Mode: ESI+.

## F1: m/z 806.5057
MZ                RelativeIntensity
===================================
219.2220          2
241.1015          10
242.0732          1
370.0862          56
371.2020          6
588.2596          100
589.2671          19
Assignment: Ion formula probably C48H69N3NaO6+. A better scan would help confirm this. Much of the strong signal is not assigned to this ion. RT = 14.2 min

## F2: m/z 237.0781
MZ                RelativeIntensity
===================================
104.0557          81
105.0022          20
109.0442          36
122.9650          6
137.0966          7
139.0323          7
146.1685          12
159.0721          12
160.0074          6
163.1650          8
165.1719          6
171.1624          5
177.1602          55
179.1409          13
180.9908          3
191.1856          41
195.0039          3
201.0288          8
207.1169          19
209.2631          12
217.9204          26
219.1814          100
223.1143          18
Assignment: Ion formula probably C12H14ClN2O+. A better scan would help confirm this. Much of the strong signal is not assigned to this ion. RT = 14.3 min

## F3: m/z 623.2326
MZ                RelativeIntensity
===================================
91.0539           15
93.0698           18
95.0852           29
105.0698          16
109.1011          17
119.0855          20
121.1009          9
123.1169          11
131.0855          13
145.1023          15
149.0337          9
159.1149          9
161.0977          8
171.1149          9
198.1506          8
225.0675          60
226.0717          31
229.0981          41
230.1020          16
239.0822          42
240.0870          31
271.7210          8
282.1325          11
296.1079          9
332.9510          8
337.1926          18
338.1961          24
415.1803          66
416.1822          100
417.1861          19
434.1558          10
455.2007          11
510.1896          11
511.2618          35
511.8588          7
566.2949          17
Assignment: Fragments with one fitting formula: 131.0855 C10H11+, 123.1169 C9H15+, 121.1009 C9H13+, 119.0855 C9H11+, 109.1011 C8H13+, 105.0698 C8H9+, 95.0852 C7H11+, 93.0698 C7H9+, 91.0539 C7H7+. No confident formula. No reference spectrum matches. RT = 14.3 min

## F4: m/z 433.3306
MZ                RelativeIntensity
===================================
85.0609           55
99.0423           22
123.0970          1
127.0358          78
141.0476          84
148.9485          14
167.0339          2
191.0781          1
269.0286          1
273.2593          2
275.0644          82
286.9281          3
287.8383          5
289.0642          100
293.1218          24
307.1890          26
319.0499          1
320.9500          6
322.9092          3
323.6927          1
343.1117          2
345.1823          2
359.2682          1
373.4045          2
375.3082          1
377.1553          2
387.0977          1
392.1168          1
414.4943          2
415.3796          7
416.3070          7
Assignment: Ion formula probably C27H45O4+. A better scan would help confirm this. Much of the strong signal is not assigned to this ion. RT = 14.5 min

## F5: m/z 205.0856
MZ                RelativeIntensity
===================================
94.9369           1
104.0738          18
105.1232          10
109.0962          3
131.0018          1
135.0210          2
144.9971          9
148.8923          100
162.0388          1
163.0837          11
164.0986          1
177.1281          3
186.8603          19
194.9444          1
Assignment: Ion formula probably C12H13O3+. A better scan would help confirm this. Much of the strong signal is not assigned to this ion. RT = 14.5 min

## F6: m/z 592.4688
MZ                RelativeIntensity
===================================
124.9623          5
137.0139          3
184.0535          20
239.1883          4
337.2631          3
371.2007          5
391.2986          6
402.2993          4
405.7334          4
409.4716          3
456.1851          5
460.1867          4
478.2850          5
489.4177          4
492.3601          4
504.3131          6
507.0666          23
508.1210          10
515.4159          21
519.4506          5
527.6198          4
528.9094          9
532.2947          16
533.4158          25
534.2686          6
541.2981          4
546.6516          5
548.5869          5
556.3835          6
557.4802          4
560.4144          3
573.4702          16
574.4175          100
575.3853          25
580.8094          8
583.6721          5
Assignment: Ion formula C32H67NO6P+; adduct and structure open. A better scan would help confirm this. Much of the strong signal is not assigned to this ion. RT = 14.6 min

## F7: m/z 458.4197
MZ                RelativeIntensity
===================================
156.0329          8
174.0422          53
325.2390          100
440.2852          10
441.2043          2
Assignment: Ion formula C27H56NO4+; adduct and structure open. A better scan would help confirm this. Much of the strong signal is not assigned to this ion. RT = 14.6 min

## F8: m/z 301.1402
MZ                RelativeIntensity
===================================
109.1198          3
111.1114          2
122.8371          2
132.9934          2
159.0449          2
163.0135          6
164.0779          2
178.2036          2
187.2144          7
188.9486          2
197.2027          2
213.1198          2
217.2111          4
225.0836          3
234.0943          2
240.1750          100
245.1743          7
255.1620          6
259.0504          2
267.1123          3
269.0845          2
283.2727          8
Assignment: Ion formula C16H22NaO4+; adduct and structure open. Another ion of the same compound would help confirm this. RT = 14.6 min

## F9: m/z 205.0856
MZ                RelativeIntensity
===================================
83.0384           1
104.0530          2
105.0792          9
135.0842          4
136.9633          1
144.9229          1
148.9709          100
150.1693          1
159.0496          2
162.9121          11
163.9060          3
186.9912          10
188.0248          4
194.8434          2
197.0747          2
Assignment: Ion formula probably C12H13O3+. A better scan would help confirm this. Much of the strong signal is not assigned to this ion. RT = 14.6 min

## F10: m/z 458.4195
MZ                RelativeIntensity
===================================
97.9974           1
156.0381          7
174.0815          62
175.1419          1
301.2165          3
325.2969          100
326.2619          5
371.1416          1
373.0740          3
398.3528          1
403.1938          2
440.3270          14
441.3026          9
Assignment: C27H56NO4+; most likely C27H55NO4 as [M+H]+. No structure assigned. A better scan would help confirm this. Estimated probability 0.88. RT = 14.7 min

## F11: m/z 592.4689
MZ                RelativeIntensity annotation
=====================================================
104.1068          100               C5H14NO+
124.9998          3
167.9797          1
184.0732          22                C5H15NO4P+
531.3172          1
592.4694          63                C32H67NO6P+ precursor
Assignment: C32H67NO6P+; most likely C32H66NO6P as [M+H]+. No structure assigned. Likely class: Glycerophospholipids. Estimated probability 0.98. RT = 14.7 min

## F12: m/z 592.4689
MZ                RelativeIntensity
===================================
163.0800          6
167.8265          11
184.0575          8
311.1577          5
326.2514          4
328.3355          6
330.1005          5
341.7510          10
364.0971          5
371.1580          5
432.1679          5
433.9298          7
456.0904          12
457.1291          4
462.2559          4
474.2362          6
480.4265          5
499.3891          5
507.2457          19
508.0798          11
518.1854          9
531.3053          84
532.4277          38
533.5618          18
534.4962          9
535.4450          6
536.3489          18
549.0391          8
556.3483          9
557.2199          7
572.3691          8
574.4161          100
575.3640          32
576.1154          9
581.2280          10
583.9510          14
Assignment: Ion formula C32H67NO6P+; adduct and structure open. A better scan would help confirm this. Much of the strong signal is not assigned to this ion. RT = 14.7 min

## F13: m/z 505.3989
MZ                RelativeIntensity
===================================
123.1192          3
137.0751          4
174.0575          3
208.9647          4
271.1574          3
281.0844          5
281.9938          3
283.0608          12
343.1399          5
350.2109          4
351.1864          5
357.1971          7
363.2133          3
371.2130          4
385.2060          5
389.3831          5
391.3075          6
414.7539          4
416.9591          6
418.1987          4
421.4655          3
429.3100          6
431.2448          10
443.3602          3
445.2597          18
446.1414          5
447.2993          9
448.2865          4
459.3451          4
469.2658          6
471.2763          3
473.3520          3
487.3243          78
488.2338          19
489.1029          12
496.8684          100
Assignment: Ion formula probably C30H53N2O4+. A better scan would help confirm this. Much of the strong signal is not assigned to this ion. RT = 14.9 min

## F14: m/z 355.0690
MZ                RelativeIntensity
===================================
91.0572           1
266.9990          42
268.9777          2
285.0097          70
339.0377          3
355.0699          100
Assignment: Likely siloxane background ion. Estimated probability 0.95. RT = 15.0 min

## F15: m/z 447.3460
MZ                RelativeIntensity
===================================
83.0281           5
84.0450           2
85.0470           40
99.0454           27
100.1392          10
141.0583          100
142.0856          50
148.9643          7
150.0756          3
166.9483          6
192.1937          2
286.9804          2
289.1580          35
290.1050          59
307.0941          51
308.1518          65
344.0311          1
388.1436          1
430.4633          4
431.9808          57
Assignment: Ion formula probably C28H47O4+. A better scan would help confirm this. Much of the strong signal is not assigned to this ion. RT = 15.1 min

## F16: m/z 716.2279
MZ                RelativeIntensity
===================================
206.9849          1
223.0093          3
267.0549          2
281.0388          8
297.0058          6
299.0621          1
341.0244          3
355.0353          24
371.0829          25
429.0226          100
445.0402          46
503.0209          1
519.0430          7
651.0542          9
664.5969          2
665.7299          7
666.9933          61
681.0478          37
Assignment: Likely siloxane background ion. A better scan would help confirm this. Estimated probability 0.93. RT = 15.1 min

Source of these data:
Organism: Homo sapiens
Acquired on: LTQ Velos ETD
Study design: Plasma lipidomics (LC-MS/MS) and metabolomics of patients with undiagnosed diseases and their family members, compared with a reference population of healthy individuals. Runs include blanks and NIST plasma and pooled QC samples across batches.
Sample metadata: material: blood plasma; clinical group: undiagnosed disease network participant (proband or relative); method: LC-MS/MS lipidomics, positive mode
Project: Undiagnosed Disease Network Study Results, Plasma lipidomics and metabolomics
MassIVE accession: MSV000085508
